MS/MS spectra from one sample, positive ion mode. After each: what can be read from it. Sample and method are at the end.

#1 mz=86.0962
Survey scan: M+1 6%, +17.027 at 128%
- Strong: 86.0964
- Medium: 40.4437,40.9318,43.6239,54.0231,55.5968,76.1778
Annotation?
Ion formula C5H12N+; adduct and structure open. A better scan would help confirm this. Some main peaks are unassigned, so the spectrum may be mixed. RT 13.7 min. CE 50.

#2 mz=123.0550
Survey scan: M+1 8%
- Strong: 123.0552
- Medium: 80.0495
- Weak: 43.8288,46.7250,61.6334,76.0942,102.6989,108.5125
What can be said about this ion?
Ion formula C6H7N2O+; adduct and structure open. A better scan would help confirm this. RT 13.7 min. CE 50.

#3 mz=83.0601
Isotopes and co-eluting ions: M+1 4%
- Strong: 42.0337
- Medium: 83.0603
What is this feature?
Ion formula C4H7N2+; adduct and structure open. A better scan would help confirm this. RT 13.7 min. CE 50.
Peak formulas, by exact mass: 83.0603 precursor; 42.0337 C2H4N+ loss of C2H3N

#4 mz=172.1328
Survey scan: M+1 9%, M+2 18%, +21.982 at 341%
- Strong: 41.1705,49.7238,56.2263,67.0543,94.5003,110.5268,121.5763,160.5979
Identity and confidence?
Ion formula C9H18NO2+; adduct and structure open. A better scan would help confirm this. Some main peaks are unassigned, so the spectrum may be mixed. RT 13.7 min. CE 50.

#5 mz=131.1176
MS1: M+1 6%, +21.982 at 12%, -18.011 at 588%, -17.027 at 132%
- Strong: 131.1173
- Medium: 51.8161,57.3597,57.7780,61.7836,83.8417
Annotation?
Ion formula C6H15N2O+; adduct and structure open. A better scan would help confirm this. RT 13.7 min. CE 50.

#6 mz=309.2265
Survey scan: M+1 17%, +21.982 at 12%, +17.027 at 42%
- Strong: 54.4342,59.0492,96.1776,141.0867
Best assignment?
Tentative composition C15H33O6+. A better scan would help confirm this. Some main peaks are unassigned, so the spectrum may be mixed. RT 13.7 min. CE 50.

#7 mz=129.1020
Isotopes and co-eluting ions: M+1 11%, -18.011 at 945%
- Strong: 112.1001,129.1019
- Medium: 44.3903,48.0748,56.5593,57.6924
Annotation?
Ion formula C6H13N2O+; adduct and structure open. A better scan would help confirm this. RT 13.7 min. CE 50.

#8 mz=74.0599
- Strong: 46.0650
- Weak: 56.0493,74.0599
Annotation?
Tentatively Dimethylformamide, CN(C)C=O (C3H7NO, [M+H]+). The spectrum may be mixed. RT 13.7 min. CE 50.
Ranked candidates for C3H7NO [M+H]+: Dimethylformamide, CN(C)C=O: 53%; N-Methylacetamide, CNC(C)=O: 13%; Aminoacetone, CC(=O)CN: 4%; Propanamide, CCC(N)=O: 3%; other: 27%
Peak formulas, by exact mass: 74.0599 precursor; 56.0493 C3H6N+ loss of H2O; 46.0650 C2H8N+ loss of CO

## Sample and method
Instrument: Thermo Orbitrap Exploris 240
Sample metadata: run type: blank
Title: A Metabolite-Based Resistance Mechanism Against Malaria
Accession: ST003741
